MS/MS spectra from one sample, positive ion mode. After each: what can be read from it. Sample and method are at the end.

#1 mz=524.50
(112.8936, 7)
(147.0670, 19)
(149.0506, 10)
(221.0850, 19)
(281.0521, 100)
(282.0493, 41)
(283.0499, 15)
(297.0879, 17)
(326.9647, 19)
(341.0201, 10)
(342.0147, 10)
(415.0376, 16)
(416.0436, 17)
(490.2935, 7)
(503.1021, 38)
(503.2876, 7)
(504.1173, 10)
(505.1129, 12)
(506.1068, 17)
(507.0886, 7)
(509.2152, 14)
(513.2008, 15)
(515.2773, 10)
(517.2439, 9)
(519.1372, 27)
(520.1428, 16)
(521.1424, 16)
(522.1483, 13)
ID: Likely siloxane background ion. Confidence 0.95. RT 6.2 min.

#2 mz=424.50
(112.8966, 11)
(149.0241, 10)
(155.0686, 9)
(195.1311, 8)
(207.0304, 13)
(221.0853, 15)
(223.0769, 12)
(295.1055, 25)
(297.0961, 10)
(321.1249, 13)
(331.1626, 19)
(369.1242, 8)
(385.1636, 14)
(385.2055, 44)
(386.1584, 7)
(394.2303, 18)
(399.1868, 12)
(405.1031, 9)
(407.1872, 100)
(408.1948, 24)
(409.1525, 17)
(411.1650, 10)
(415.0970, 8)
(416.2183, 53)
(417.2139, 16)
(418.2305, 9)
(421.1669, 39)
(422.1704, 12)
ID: Likely siloxane background ion. A better scan would help confirm this. Confidence 0.93. RT 6.2 min.

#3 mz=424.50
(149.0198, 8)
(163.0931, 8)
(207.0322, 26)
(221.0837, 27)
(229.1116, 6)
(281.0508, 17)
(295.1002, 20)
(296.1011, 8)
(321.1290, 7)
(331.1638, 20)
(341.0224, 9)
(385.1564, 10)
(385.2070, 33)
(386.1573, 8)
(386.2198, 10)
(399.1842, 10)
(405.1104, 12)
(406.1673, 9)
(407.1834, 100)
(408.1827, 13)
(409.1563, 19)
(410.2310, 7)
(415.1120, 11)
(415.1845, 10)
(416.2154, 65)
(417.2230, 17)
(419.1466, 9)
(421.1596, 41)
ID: Likely siloxane background ion. A better scan would help confirm this. Confidence 0.93. RT 6.2 min.

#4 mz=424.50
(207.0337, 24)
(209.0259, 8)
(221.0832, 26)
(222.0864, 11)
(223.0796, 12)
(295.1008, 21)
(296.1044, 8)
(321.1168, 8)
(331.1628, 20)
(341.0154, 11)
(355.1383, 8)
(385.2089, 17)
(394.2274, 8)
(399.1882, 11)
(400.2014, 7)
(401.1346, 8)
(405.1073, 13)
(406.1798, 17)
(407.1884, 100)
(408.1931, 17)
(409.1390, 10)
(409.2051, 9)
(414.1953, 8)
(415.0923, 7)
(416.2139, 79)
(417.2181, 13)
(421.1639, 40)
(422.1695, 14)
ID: Likely siloxane background ion. A better scan would help confirm this. Confidence 0.93. RT 6.2 min.

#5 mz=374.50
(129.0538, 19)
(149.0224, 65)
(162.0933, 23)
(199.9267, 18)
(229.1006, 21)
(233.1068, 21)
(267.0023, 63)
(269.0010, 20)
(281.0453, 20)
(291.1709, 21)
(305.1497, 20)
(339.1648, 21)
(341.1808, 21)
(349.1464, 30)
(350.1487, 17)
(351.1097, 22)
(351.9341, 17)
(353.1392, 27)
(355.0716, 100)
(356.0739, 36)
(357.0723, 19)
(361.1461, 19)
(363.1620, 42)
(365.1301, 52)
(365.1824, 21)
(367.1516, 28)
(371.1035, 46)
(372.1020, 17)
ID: Likely siloxane background ion. A better scan would help confirm this. Confidence 0.93. RT 6.2 min.

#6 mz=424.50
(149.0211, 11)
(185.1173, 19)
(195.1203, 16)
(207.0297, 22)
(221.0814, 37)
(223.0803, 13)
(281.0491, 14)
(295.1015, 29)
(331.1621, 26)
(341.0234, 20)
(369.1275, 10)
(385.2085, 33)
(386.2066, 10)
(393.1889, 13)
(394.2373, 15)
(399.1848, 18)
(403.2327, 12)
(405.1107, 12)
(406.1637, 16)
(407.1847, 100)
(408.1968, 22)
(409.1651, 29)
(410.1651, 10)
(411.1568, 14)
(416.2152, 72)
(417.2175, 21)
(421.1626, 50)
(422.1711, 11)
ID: Likely siloxane background ion. A better scan would help confirm this. Confidence 0.93. RT 6.1 min.

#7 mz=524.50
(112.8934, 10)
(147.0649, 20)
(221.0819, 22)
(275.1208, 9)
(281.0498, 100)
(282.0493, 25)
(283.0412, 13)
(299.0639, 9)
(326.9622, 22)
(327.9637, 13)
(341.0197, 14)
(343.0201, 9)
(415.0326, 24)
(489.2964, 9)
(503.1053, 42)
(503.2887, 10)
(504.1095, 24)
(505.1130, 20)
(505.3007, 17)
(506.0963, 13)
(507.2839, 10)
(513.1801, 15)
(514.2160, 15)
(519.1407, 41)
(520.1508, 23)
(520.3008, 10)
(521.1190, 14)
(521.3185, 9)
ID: Likely siloxane background ion. A better scan would help confirm this. Confidence 0.93. RT 6.1 min.

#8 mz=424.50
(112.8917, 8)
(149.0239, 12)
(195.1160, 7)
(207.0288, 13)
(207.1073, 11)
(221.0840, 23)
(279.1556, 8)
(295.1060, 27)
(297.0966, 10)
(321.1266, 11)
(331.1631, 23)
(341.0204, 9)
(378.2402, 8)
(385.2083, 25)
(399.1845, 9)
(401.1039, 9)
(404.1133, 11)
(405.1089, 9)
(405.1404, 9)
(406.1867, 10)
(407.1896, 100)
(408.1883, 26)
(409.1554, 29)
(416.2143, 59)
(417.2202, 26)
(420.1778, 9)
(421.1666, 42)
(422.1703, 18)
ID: Likely siloxane background ion. A better scan would help confirm this. Confidence 0.93. RT 6.2 min.

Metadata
Sample origin: Homo sapiens
Acquired on: TripleTOF 5600+
Clinical group: NASH without carcinoma
Material: serum
Method: SWATH positive mode
Study: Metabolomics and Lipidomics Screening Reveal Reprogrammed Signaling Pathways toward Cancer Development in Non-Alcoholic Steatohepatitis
